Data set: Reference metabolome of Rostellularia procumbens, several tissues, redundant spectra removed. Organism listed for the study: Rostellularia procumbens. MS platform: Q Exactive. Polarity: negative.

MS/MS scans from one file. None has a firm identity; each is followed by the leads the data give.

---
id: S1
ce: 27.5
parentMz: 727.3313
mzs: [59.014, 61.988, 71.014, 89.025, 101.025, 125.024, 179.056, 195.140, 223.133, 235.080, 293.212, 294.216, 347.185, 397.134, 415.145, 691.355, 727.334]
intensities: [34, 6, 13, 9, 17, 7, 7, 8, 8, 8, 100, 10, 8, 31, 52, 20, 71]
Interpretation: Best ion formula, uncertain: C33H56ClO15-. Estimated probability 0.51.
Peaks: 59.014 C2H3O2- | 71.014 C3H3O2- | 89.025 C3H5O3- | 101.025 C4H5O3- | 125.024 C6H5O3- | 179.056 C6H11O6- | 195.140 C12H19O2- | 293.212 C18H29O3- | 415.145 C15H27O13- | 691.355 C33H55O15- (HCl lost) | 727.334 C33H56ClO15- (precursor)

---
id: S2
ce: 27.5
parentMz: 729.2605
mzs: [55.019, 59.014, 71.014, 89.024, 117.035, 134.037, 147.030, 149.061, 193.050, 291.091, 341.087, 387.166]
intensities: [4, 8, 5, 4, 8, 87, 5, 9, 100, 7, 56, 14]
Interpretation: Best ion formula, uncertain: C33H45O18-. Estimated probability 0.87.
Peaks: 55.019 C3H3O- | 59.014 C2H3O2- | 71.014 C3H3O2- | 89.024 C3H5O3- | 117.035 C8H5O- | 134.037 C8H6O2-• | 147.030 C5H7O5- | 149.061 C9H9O2- | 193.050 C10H9O4- | 341.087 C15H17O9- | 387.166 C18H27O9-

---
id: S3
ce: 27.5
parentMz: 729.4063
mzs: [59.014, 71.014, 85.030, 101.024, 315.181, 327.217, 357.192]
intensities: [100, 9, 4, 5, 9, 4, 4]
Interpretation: Likely formula C36H60O12 ([M+HCOO]-, ion C37H61O14-). Estimated probability 0.78.
Peaks: 59.014 C2H3O2- | 71.014 C3H3O2- | 85.030 C4H5O2- | 101.024 C4H5O3- | 315.181 C16H27O6- | 327.217 C18H31O5- | 357.192 C18H29O7-

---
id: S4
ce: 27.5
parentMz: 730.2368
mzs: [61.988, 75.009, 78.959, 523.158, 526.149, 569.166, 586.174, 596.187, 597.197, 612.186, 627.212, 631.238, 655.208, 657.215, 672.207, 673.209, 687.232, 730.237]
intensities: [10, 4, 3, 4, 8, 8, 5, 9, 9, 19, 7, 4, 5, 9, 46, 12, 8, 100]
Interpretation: Mass differences fit HNCO to 687.232. By mass alone: 75.009 C2H3O3-.

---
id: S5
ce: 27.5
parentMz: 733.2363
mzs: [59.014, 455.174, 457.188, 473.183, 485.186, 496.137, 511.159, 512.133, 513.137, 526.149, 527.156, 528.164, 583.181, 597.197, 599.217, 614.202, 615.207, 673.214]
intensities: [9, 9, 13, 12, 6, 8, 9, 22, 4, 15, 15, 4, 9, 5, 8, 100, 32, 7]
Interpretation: Formula candidates: C36H37N4O13- 0.10. By mass alone: 59.014 C2H3O2-.

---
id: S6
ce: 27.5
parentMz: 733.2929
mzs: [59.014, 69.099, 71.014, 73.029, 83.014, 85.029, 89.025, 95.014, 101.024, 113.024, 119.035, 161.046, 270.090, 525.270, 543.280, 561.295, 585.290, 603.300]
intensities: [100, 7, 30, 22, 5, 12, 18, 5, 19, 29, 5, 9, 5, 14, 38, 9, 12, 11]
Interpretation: Best ion formula, uncertain: C33H49O18-. Estimated probability 0.77.
Peaks: 59.014 C2H3O2- | 71.014 C3H3O2- | 73.029 C3H5O2- | 83.014 C4H3O2- | 85.029 C4H5O2- | 89.025 C3H5O3- | 95.014 C5H3O2- | 101.024 C4H5O3- | 113.024 C5H5O3- | 119.035 C4H7O4- | 161.046 C6H9O5- | 525.270 C27H41O10- | 543.280 C27H43O11-

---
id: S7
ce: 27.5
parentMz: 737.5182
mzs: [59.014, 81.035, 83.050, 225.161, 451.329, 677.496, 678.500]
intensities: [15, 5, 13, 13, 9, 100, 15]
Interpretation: Mass differences fit C2H4O2 to 677.496. By mass alone: 83.050 C5H7O-, 59.014 C2H3O2-.

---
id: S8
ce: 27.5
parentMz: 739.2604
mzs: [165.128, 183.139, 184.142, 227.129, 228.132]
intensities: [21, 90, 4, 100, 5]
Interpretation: Formula candidates: C38H43O15- 0.77. The first would be C38H44O15 as [M-H]-. Assuming C38H43O15-: fragment formulas: 227.129 C12H19O4-, 183.139 C11H19O2-, 165.128 C11H17O-.

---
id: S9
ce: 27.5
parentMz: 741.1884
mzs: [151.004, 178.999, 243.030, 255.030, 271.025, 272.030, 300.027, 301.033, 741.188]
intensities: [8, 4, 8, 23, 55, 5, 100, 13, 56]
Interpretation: Tentatively CC1OC(OCC2OC(Oc3c(-c4ccc(O)c(O)c4)oc4cc(O)cc(O)c4c3=O)C(OC3OCC(O)(CO)C3O)C(O)C2O)C(O)C(O)C1O or a related isomer (C32H38O20, [M-H]-). Estimated probability 0.52.
Peaks: 243.030 C13H7O5- | 300.027 C15H8O7-• | 741.188 C32H37O20- (precursor)
Possible structures for C32H38O20 [M-H]- (probability): CC1OC(OCC2OC(Oc3c(-c4ccc(O)c(O)c4)oc4cc(O)cc(O)c4c3=O)C(OC3OCC(O)(CO)C3O)C(O)C2O)C(O)C(O)C1O (20%) | Helicianeoide B, CC1OC(Oc2c(-c3ccc(O)c(O)c3)oc3cc(O)cc(O)c3c2=O)C(OC2OC(COC3OCC(O)C(O)C3O)C(O)C(O)C2O)C(O)C1O (5%) | quercetin 3-(2G-xylosylrutinoside), CC1OC(OCC2OC(Oc3c(-c4ccc(O)c(O)c4)oc4cc(O)cc(O)c4c3=O)C(OC3OCC(O)C(O)C3O)C(O)C2O)C(O)C(O)C1O (5%) | none of these (70%)

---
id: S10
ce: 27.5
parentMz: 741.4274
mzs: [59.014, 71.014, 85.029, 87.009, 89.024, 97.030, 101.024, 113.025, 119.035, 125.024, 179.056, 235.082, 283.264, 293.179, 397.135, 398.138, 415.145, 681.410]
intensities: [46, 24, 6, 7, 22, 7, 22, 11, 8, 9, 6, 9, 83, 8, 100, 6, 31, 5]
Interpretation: By mass alone: 125.024 C6H5O3-, 119.035 C4H7O4-, 113.025 C5H5O3-, 101.024 C4H5O3-, 97.030 C5H5O2-, 89.024 C3H5O3-, 87.009 C3H3O3-, 85.029 C4H5O2-, 71.014 C3H3O2-, 59.014 C2H3O2-.

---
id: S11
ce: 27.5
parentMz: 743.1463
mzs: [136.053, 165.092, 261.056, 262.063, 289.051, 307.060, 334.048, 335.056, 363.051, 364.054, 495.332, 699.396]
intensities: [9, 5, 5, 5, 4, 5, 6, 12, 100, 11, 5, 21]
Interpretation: Best ion formula, uncertain: C34H31O19-. Estimated probability 0.59.
Peaks: 165.092 C10H13O2- | 261.056 C17H9O3- | 335.056 C19H11O6- | 363.051 C20H11O7-

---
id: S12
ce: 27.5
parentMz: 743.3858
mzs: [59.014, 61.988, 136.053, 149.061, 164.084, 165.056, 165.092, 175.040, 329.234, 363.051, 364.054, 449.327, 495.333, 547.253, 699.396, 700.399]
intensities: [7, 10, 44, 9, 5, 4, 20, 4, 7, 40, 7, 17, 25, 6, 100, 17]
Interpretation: Mass differences fit CO2 to 699.396. By mass alone: 59.014 C2H3O2-.

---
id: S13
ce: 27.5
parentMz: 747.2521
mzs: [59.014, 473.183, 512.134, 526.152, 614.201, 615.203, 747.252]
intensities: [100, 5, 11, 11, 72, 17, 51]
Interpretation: Formula candidates: C37H39N4O13- 0.11. By mass alone: 59.014 C2H3O2-.

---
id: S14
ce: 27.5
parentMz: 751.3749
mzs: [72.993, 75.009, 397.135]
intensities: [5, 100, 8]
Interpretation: Formula candidates: C35H59O17- 0.85; C48H51N2O6- 0.10. Assuming C35H59O17-: fragments: 397.135 C15H25O12-, 75.009 C2H3O3-, 72.993 C2HO3-.

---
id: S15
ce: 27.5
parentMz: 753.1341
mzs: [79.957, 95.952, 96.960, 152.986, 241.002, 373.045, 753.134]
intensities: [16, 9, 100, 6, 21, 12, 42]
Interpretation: Formula candidates: C32H33O19S- 0.13.
